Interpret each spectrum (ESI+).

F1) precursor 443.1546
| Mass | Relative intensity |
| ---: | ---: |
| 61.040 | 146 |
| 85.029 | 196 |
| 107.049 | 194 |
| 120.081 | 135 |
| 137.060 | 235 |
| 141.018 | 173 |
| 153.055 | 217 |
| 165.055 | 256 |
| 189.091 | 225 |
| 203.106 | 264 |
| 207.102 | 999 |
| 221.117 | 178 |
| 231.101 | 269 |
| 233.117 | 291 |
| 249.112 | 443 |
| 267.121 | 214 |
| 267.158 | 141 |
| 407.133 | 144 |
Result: Neutral losses: 2 H2O to 407.133. By mass alone: 153.055 C8H9O3+, 141.018 C6H5O4+, 120.081 C8H10N+, 107.049 C7H7O+, 85.029 C4H5O2+. Formula candidates: C21H23N4O7+ (100% of fragment height). Elutes at 196 s.

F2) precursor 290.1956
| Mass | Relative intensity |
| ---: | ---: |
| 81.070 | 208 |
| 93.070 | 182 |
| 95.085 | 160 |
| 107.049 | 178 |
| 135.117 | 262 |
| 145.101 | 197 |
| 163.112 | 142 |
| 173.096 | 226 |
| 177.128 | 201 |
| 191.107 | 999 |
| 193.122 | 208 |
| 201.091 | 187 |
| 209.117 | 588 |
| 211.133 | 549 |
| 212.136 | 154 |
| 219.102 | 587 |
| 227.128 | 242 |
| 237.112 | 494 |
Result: Ion C14H28NO5+, likely [M+NH4]+ of C14H24O5; structure open. This scan alone may not settle the call. Elutes at 196 s.
Peak assignments: m/z 81.070 C6H9+ | m/z 93.070 C7H9+ | m/z 95.085 C7H11+ | m/z 107.049 C7H7O+ | m/z 135.117 C10H15+ | m/z 145.101 C11H13+ | m/z 163.112 C11H15O+ | m/z 173.096 C12H13O+ | m/z 177.128 C12H17O+ | m/z 191.107 C12H15O2+ (loss of C2H13NO3) | m/z 193.122 C12H17O2+ (loss of C2H11NO3) | m/z 209.117 C12H17O3+ (loss of C2H11NO2) | m/z 211.133 C12H19O3+ (loss of C2H9NO2) | m/z 227.128 C12H19O4+ (loss of C2H9NO)

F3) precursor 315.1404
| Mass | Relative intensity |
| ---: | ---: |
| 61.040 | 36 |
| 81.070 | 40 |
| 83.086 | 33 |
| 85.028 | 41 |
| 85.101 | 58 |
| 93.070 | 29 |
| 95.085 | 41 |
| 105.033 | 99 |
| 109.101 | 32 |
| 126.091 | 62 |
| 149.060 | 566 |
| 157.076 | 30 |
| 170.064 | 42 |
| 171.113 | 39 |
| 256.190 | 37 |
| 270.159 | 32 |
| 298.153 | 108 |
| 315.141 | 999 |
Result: By mass alone: 109.101 C8H13+, 95.085 C7H11+, 93.070 C7H9+, 85.101 C6H13+, 85.028 C4H5O2+, 83.086 C6H11+, 81.070 C6H9+. Elutes at 197 s.

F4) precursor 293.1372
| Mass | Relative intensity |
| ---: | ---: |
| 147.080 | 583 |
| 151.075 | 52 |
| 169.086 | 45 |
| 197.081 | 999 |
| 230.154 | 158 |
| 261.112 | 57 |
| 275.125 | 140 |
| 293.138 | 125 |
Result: Best ion formula, uncertain: C16H21O5+. This scan alone may not settle the call. Elutes at 199 s.
Peak assignments: m/z 147.080 C10H11O+ | m/z 151.075 C9H11O2+ | m/z 169.086 C9H13O3+ | m/z 197.081 C10H13O4+ (loss of C6H8O) | m/z 261.112 C15H17O4+ (loss of CH4O) | m/z 293.138 precursor

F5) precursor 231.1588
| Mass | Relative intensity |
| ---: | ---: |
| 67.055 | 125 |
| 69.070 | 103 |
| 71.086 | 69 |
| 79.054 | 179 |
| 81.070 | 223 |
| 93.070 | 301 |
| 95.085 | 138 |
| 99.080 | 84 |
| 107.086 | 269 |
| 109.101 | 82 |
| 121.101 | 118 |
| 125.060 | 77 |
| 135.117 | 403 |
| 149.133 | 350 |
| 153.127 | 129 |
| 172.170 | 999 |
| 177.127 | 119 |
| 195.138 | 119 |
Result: Ion C12H23O4+, likely [M+H]+ of C12H22O4; structure open. Likely class: Fatty Acyls. Elutes at 199 s.
Peak assignments: m/z 67.055 C5H7+ | m/z 69.070 C5H9+ | m/z 71.086 C5H11+ | m/z 79.054 C6H7+ | m/z 81.070 C6H9+ | m/z 93.070 C7H9+ | m/z 95.085 C7H11+ | m/z 99.080 C6H11O+ | m/z 107.086 C8H11+ | m/z 109.101 C8H13+ | m/z 121.101 C9H13+ | m/z 125.060 C7H9O2+ | m/z 135.117 C10H15+ (loss of C2H8O4) | m/z 149.133 C11H17+ (loss of CH6O4) | m/z 153.127 C10H17O+ (loss of C2H6O3) | m/z 177.127 C12H17O+ (loss of 3 H2O) | m/z 195.138 C12H19O2+ (loss of 2 H2O)

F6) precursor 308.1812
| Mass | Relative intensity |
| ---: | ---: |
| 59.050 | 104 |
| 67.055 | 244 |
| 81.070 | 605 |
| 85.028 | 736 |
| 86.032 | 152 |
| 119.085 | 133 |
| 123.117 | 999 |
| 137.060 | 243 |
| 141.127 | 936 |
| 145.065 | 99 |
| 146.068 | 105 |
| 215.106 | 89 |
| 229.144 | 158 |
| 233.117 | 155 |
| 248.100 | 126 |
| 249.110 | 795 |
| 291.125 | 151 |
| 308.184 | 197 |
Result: By mass alone: 141.127 C9H17O+, 123.117 C9H15+, 85.028 C4H5O2+, 81.070 C6H9+, 67.055 C5H7+, 59.050 C3H7O+. Elutes at 201 s.

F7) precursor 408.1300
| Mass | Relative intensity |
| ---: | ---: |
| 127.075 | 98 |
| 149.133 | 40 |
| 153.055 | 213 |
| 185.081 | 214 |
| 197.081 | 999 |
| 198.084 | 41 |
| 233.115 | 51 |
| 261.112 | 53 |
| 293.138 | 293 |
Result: Best ion formula, uncertain: C16H26NO9S+. Elutes at 201 s.
Candidates for C16H22O9S [M+NH4]+, with the chance of each: COc1c(O)c(C)c(CC=C(C)CCC(=O)O)c(OS(=O)(=O)O)c1OC 0.11 | something else 0.89
Peak assignments: m/z 127.075 C7H11O2+ | m/z 149.133 C11H17+ | m/z 153.055 C8H9O3+ | m/z 185.081 C9H13O4+ | m/z 197.081 C10H13O4+ | m/z 261.112 C15H17O4+

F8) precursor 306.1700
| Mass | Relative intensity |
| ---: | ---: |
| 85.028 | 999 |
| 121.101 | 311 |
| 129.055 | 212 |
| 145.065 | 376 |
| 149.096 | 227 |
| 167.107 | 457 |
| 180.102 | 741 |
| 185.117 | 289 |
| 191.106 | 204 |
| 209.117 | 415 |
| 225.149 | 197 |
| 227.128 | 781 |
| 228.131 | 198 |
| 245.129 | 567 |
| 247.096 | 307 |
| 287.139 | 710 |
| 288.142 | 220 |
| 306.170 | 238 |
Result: The ion is C17H24NO4+. This scan alone may not settle the call. Elutes at 202 s.
Peak assignments: m/z 85.028 C4H5O2+ | m/z 121.101 C9H13+ | m/z 129.055 C6H9O3+ | m/z 145.065 C10H9O+ | m/z 149.096 C10H13O+ | m/z 167.107 C10H15O2+ | m/z 180.102 C10H14NO2+ | m/z 185.117 C10H17O3+ | m/z 191.106 C12H15O2+ | m/z 209.117 C12H17O3+ (loss of C5H7NO) | m/z 225.149 C13H21O3+ (loss of C4H3NO) | m/z 227.128 C12H19O4+ (loss of C5H5N) | m/z 247.096 C14H15O4+ (loss of C3H9N) | m/z 306.170 precursor

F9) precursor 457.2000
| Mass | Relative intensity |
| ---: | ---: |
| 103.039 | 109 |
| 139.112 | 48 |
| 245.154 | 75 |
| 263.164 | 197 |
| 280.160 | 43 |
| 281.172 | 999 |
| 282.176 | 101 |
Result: By mass alone: 103.039 C4H7O3+. Formula candidates: C21H33N2O7S+ (90% of fragment height). Elutes at 203 s.

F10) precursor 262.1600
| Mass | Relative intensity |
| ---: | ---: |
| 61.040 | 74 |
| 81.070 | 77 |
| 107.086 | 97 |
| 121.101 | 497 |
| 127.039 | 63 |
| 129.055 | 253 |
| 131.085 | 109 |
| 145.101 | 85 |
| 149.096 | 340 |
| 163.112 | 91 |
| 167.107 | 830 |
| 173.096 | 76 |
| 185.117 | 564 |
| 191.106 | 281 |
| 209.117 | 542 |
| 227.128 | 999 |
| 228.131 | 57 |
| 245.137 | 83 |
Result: By mass alone: 131.085 C10H11+, 81.070 C6H9+. Elutes at 203 s.

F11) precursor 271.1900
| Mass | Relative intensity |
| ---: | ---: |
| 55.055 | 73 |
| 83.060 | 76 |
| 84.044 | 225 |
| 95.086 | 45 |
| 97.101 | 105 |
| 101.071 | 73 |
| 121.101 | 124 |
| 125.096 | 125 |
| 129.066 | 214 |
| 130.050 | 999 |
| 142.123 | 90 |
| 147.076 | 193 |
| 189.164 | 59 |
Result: Best ion formula, uncertain: C15H27O4+. This ion alone may not settle the call. Some main peaks are unassigned, so the spectrum may be mixed. Elutes at 204 s.

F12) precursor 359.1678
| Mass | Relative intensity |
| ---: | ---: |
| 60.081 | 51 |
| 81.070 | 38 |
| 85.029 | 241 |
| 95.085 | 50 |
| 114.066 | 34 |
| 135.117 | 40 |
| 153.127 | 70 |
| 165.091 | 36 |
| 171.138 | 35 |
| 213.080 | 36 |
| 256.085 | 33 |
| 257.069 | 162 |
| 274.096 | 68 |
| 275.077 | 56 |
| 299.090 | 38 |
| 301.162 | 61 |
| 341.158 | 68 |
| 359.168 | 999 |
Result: Neutral losses: H2O to 341.158. By mass alone: 171.138 C10H19O2+, 153.127 C10H17O+, 135.117 C10H15+, 114.066 C4H8N3O+, 95.085 C7H11+, 85.029 C4H5O2+, 81.070 C6H9+, 60.081 C3H10N+. Possible markers: 85.029 (the acylcarnitine marker). Elutes at 205 s.

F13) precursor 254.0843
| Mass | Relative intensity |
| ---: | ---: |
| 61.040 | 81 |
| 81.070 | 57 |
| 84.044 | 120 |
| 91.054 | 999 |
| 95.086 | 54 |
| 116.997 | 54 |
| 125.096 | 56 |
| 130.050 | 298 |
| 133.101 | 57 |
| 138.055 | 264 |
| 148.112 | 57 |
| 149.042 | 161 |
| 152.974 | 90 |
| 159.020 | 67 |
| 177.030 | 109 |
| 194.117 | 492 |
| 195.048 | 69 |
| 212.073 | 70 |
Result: Tentatively Benzylmercapturic acid, CC(=O)NC(CSCc1ccccc1)C(=O)O (C12H15NO3S, [M+H]+). Elutes at 206 s.
Candidates for C12H15NO3S [M+H]+, with the chance of each: Benzylmercapturic acid, CC(=O)NC(CSCc1ccccc1)C(=O)O 0.60 | something else 0.40
Peak assignments: m/z 81.070 C6H9+ | m/z 84.044 C4H6NO+ | m/z 91.054 C7H7+ | m/z 95.086 C7H11+ | m/z 125.096 C8H13O+ | m/z 130.050 C5H8NO3+ | m/z 133.101 C10H13+ | m/z 138.055 C7H8NO2+ | m/z 148.112 C10H14N+ | m/z 149.042 C9H9S+ | m/z 194.117 C11H16NO2+ (loss of COS) | m/z 195.048 C10H11O2S+ (loss of C2H5NO)

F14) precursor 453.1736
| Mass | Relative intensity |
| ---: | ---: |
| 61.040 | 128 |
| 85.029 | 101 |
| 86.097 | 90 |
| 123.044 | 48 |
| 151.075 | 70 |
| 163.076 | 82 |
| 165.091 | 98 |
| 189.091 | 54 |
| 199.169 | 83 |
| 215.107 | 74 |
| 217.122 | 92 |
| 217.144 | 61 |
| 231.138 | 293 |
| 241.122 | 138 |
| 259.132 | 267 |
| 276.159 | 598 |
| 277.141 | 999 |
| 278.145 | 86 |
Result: Ion C22H29O10+, likely [M+H]+ of C22H28O10; structure open. Elutes at 206 s.

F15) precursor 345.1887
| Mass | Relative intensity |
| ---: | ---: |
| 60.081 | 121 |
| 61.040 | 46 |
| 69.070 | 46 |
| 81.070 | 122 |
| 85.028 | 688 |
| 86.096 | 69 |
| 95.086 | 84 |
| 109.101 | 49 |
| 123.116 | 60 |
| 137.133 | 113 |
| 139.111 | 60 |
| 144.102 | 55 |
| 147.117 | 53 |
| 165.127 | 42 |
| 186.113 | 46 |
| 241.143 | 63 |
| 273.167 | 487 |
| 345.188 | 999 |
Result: By mass alone: 165.127 C11H17O+, 147.117 C11H15+, 137.133 C10H17+, 123.116 C9H15+, 109.101 C8H13+, 95.086 C7H11+, 86.096 C5H12N+, 85.028 C4H5O2+, 81.070 C6H9+, 69.070 C5H9+, 60.081 C3H10N+. Possible markers: 85.028 (the acylcarnitine marker). Elutes at 207 s.

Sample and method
Organism or sample type: Homo sapiens
MS platform: Q Exactive
Preparation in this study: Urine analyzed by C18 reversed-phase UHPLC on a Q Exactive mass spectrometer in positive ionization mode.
Clinical group: healthy
Material: urine
Method: C18 RP-UHPLC positive mode, Q Exactive
Dataset: SEED Grants - - Urine
